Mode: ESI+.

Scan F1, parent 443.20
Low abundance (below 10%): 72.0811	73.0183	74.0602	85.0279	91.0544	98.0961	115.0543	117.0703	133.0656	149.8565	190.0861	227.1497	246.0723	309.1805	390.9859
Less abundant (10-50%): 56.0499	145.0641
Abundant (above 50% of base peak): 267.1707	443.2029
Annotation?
Low-mass fragments fit 91.0544 C7H7+, 74.0602 C3H8NO+, 72.0811 C4H10N+, 56.0499 C3H6N+. No formula scored well. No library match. Elutes at 9.4 min.

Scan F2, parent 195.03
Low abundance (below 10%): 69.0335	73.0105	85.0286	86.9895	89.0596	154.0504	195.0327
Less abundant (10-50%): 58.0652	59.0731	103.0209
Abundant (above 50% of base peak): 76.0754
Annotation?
No formula scored well. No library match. Elutes at 9.6 min.

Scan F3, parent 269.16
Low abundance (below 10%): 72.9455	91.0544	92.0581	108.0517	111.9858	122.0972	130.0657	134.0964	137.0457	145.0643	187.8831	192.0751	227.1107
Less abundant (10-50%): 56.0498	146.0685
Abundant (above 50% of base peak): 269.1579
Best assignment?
Low-mass fragments fit 145.0643 C10H9O+, 137.0457 C5H5N4O+, 134.0964 C9H12N+, 56.0498 C3H6N+. No formula scored well. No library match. Elutes at 9.7 min.

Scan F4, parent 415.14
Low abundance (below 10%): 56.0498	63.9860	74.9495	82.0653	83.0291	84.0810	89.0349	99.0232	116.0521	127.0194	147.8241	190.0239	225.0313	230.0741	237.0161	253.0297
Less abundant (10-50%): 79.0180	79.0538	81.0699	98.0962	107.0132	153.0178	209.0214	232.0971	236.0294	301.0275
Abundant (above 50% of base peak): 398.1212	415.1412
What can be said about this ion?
Low-mass fragments fit 98.0962 C6H12N+, 84.0810 C5H10N+, 82.0653 C5H8N+, 81.0699 C6H9+, 79.0538 C6H7+, 79.0180 C5H3O+. No formula scored well. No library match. Elutes at 9.8 min.

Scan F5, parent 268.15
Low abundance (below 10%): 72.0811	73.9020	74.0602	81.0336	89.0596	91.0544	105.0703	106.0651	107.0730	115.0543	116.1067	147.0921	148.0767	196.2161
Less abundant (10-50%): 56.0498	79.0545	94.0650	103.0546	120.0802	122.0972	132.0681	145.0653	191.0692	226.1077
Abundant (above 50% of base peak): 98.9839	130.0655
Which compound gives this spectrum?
Low-mass fragments fit 147.0921 C9H11N2+, 116.1067 C6H14NO+, 105.0703 C8H9+, 103.0546 C8H7+, 79.0545 C6H7+, 56.0498 C3H6N+. No formula scored well. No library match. Elutes at 10.1 min.

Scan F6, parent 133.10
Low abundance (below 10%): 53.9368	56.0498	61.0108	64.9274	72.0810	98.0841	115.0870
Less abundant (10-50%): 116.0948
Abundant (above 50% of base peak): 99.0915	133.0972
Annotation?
No formula scored well. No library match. Elutes at 10.2 min.

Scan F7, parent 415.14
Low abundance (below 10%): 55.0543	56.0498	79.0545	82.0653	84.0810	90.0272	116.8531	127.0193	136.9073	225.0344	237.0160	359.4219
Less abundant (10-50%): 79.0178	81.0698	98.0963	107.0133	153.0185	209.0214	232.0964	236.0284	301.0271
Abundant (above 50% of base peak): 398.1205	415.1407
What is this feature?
Low-mass fragments fit 98.0963 C6H12N+, 82.0653 C5H8N+, 81.0698 C6H9+, 79.0545 C6H7+, 79.0178 C5H3O+. No formula scored well. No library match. Elutes at 10.6 min.

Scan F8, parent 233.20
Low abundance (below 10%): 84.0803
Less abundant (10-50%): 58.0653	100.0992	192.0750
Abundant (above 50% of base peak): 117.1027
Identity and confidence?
The ion at 117.1027 would be the monomer if this is a proton-bound dimer. Low-mass fragments fit 58.0653 C3H8N+. No formula scored well. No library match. Elutes at 10.7 min.

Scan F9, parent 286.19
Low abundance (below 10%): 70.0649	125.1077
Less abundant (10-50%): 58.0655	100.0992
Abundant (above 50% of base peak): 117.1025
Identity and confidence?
Low-mass fragments fit 117.1025 C5H13N2O+, 58.0655 C3H8N+. No formula scored well. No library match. Elutes at 10.7 min.

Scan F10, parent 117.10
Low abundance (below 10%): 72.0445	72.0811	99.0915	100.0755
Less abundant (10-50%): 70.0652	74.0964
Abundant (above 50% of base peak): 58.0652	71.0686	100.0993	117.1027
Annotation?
No formula scored well. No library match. Elutes at 10.9 min.

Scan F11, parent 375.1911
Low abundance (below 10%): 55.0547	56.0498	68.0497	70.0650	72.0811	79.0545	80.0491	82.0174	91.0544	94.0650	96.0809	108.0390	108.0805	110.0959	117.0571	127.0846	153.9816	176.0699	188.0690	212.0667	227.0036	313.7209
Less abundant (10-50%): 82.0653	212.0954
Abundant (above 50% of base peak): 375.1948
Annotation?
Low-mass fragments fit 110.0959 C7H12N+, 108.0805 C7H10N+, 96.0809 C6H10N+, 94.0650 C6H8N+, 91.0544 C7H7+, 82.0653 C5H8N+, 80.0491 C5H6N+, 79.0545 C6H7+, 72.0811 C4H10N+, 70.0650 C4H8N+, 68.0497 C4H6N+, 56.0498 C3H6N+, 55.0547 C4H7+. Often a marker: 70.0650 (proline immonium); isomers are possible. No formula scored well. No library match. Elutes at 10.9 min.

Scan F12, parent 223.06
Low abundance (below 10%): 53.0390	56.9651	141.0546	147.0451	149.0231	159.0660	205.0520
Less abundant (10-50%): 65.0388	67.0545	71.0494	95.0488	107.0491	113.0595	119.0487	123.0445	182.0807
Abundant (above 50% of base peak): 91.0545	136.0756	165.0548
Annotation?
Low-mass fragments fit 159.0660 C8H7N4+, 141.0546 C7H9O3+, 123.0445 C7H7O2+, 119.0487 C8H7O+, 113.0595 C6H9O2+, 107.0491 C7H7O+, 95.0488 C6H7O+, 91.0545 C7H7+, 71.0494 C4H7O+, 67.0545 C5H7+, 65.0388 C5H5+, 53.0390 C4H5+. Often a marker: 91.0545 (benzyl or tropylium); isomers are possible. No formula scored well. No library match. Elutes at 11.3 min.

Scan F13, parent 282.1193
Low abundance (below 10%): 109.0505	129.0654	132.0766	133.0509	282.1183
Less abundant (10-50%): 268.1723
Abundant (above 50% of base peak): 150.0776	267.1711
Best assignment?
Low-mass fragments fit 150.0776 C6H8N5+. No formula scored well. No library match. Elutes at 12.2 min.

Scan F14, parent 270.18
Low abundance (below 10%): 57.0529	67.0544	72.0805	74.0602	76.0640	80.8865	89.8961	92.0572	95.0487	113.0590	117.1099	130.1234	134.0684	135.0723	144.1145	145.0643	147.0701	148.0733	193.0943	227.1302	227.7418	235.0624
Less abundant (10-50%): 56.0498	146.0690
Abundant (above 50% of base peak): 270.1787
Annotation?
Low-mass fragments fit 95.0487 C6H7O+, 74.0602 C3H8NO+, 72.0805 C4H10N+, 67.0544 C5H7+, 56.0498 C3H6N+. No formula scored well. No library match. Elutes at 12.3 min.

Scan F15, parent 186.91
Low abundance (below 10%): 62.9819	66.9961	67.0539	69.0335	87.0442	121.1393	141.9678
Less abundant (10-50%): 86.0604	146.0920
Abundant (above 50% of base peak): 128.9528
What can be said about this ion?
No formula scored well. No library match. Elutes at 12.3 min.

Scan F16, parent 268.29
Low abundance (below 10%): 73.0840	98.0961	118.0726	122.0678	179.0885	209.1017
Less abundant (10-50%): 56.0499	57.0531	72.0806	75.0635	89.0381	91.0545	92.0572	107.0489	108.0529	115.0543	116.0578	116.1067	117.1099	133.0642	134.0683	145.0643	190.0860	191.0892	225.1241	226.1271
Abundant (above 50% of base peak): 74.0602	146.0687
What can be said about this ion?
Low-mass fragments fit 56.0499 C3H6N+. No formula scored well. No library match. Elutes at 12.4 min.

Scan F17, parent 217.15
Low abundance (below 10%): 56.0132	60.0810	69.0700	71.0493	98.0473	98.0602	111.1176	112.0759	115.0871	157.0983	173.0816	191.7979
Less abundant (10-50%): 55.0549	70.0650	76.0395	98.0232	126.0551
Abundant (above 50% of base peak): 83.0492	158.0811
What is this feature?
Low-mass fragments fit 70.0650 C4H8N+, 60.0810 C3H10N+. Often a marker: 70.0650 (proline immonium); isomers are possible. No formula scored well. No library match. Elutes at 12.4 min.

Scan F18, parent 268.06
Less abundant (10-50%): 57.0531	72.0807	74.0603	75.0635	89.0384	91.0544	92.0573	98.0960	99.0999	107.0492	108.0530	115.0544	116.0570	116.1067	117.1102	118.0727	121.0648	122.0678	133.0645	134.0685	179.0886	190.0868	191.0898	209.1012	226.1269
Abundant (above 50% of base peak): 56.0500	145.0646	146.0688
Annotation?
Low-mass fragments fit 121.0648 C8H9O+, 116.1067 C6H14NO+, 115.0544 C9H7+, 107.0492 C7H7O+, 91.0544 C7H7+, 89.0384 C7H5+, 74.0603 C3H8NO+, 72.0807 C4H10N+, 56.0500 C3H6N+. Often a marker: 91.0544 (benzyl or tropylium); isomers are possible. No formula scored well. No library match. Elutes at 12.4 min.

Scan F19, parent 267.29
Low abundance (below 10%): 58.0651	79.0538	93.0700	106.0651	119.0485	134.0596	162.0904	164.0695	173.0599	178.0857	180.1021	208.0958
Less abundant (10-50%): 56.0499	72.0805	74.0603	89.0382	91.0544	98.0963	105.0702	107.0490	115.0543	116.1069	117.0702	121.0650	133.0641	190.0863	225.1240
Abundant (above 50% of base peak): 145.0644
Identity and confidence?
Low-mass fragments fit 58.0651 C3H8N+, 56.0499 C3H6N+. No formula scored well. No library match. Elutes at 12.8 min.

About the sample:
Source: Homo sapiens
Mass spectrometer: Q Exactive
This injection: smoking: ExSmoker; clinical group: resistant hypertension patients; extract: chloroform/methanol/water (1:3:1); method: pHILIC, Q Exactive, positive mode MS/MS; material: urine
Project: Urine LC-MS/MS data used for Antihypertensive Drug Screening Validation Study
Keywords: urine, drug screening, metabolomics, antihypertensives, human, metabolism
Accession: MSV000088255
